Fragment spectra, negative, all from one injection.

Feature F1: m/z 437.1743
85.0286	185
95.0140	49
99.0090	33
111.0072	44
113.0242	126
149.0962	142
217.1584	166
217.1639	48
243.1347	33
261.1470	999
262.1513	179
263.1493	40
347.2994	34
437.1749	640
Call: Ranked ion formulas (unconfirmed): C21H29N2O6S- 0.22. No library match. Observed at 386 s. CE 15.

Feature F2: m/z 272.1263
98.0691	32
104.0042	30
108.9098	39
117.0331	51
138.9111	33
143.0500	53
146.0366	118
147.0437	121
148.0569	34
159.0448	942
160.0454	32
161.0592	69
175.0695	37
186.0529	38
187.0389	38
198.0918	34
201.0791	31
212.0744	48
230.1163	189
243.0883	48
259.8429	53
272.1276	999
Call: Neutral losses: C2H2O to 230.1163. No formula scored well. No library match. Observed at 389 s. CE 15.

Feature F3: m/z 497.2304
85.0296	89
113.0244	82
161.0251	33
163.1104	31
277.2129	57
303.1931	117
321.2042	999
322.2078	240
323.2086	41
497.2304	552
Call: Ranked ion formulas (unconfirmed): C24H37N2O7S- 0.10. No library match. Observed at 390 s. CE 15.

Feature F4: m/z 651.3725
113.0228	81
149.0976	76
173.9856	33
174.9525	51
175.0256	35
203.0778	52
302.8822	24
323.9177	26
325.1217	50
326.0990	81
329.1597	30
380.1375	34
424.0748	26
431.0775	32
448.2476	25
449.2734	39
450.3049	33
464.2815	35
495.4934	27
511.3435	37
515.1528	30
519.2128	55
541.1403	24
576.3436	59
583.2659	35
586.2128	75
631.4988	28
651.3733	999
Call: Neutral losses: C2H5NO2 to 576.3436. No formula scored well. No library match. Observed at 391 s. CE 15.

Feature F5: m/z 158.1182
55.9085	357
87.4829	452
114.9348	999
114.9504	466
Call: Composition C8H16NO2-; not identified further. Possibly formed in the source. Some main peaks are unassigned, so the spectrum may be mixed. Observed at 392 s. CE 15.

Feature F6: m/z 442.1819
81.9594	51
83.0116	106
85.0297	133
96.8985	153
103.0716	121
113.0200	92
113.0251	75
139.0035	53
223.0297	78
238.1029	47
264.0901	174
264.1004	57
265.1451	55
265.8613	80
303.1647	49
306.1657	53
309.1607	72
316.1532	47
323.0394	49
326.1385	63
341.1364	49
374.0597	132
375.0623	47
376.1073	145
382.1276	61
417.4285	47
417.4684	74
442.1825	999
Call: No formula scored well. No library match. Observed at 400 s. CE 15.

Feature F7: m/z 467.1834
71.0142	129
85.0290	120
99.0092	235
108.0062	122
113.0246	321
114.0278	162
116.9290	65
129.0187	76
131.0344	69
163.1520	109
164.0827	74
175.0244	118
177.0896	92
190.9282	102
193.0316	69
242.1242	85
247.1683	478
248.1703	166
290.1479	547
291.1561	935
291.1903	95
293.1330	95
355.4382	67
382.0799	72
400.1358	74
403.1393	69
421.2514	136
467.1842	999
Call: No formula scored well. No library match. Observed at 401 s. CE 15.

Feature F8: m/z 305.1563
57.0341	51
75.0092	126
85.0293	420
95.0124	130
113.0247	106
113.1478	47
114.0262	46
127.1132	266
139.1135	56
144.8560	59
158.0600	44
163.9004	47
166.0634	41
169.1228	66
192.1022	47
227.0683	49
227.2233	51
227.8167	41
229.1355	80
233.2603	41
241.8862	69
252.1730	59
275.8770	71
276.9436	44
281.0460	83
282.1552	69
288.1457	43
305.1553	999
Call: No formula scored well. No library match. Observed at 402 s. CE 15.

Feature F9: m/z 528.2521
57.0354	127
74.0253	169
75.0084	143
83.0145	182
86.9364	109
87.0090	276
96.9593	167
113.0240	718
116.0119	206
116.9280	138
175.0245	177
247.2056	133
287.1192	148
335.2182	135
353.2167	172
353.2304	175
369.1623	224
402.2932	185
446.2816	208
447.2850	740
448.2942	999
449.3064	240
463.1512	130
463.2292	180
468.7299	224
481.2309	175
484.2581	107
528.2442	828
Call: Neutral losses: SO3 to 448.2942. No formula scored well. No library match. Observed at 403 s. CE 15.

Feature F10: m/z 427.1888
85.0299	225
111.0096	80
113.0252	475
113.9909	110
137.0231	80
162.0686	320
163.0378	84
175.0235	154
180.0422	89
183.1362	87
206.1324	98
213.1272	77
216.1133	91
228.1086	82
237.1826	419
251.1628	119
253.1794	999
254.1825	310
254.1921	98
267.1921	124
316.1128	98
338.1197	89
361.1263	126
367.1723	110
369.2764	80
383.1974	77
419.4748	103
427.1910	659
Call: No formula scored well. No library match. Observed at 407 s. CE 15.

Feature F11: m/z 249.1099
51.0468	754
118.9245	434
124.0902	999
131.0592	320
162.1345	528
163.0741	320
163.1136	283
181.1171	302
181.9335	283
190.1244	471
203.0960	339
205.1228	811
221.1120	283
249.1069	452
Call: Tentative composition C12H18NaO4-. Another ion of the same compound would help confirm this. Some main peaks are unassigned, so the spectrum may be mixed. Observed at 408 s. CE 15.

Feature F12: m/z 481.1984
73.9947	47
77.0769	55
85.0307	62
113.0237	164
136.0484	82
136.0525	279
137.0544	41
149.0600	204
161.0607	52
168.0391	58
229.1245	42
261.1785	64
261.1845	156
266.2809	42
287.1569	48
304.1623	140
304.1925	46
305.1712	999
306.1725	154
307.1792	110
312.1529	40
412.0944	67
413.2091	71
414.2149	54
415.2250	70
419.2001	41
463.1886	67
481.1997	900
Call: Ranked ion formulas (unconfirmed): C23H33N2O7S- 0.09. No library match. Observed at 410 s. CE 15.

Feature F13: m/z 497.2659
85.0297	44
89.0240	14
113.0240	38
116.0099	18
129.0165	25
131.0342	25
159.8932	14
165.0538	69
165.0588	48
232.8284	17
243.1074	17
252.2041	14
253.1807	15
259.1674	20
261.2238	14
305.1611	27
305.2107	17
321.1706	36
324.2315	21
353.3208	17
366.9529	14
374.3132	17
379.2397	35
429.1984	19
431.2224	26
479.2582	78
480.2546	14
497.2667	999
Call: Neutral losses: H2O to 479.2582. No formula scored well. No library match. Observed at 411 s. CE 15.

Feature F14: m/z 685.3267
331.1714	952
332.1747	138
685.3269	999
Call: No formula scored well. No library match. Observed at 414 s. CE 15.

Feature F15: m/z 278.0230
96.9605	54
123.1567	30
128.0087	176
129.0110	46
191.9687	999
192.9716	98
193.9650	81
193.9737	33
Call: Likely inorganic or metal-containing ion. Observed at 420 s. CE 15.

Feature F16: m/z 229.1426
58.9986	35
70.8826	53
71.0493	70	C4H7O-
125.0980	34
136.8961	33
152.8995	43
161.8008	35
165.1268	37
167.1436	999	C11H19O- (CH2O3 lost)
168.1413	32
168.1475	147
183.1373	52
197.0503	39
211.1320	250
229.1426	278	C12H21O4- precursor
Call: Composition C12H21O4-; not identified further. Class: Fatty Acyls. A better scan would help confirm this. Observed at 422 s. CE 15.

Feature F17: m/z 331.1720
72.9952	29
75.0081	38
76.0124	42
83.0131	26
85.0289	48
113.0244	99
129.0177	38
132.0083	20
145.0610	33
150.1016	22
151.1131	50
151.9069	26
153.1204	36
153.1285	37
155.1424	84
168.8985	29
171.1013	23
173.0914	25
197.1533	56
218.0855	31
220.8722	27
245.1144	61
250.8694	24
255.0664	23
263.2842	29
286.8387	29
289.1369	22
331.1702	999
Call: No formula scored well. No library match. Observed at 423 s. CE 15.

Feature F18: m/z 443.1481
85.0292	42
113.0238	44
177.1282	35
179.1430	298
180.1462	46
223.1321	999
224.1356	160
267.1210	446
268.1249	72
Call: No formula scored well. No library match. Observed at 423 s. CE 15.

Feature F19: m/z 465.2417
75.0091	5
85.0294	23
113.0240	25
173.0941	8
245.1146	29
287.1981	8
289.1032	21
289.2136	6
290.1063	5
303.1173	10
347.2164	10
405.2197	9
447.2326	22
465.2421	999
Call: Neutral losses: H2O to 447.2326, C2H4O2 to 405.2197. Ranked ion formulas (unconfirmed): C24H37N2O5S- 0.63. The first would be C24H38N2O5S as [M-H]-. If C24H37N2O5S-: peaks explained: 447.2326 C24H35N2O4S-, 405.2197 C22H33N2O3S-, 347.2164 C20H31N2OS-, 303.1173 C16H19N2O2S-, 289.2136 C14H29N2O4-, 289.1032 C15H17N2O2S-, 287.1981 C14H27N2O4-, 245.1146 C10H17N2O5-, 173.0941 C7H13N2O3-, 113.0240 C5H5O3-, 85.0294 C4H5O2-, 75.0091 C2H3O3-. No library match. Observed at 427 s. CE 15.

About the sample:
MS platform: Waters SYNAPT G2-S
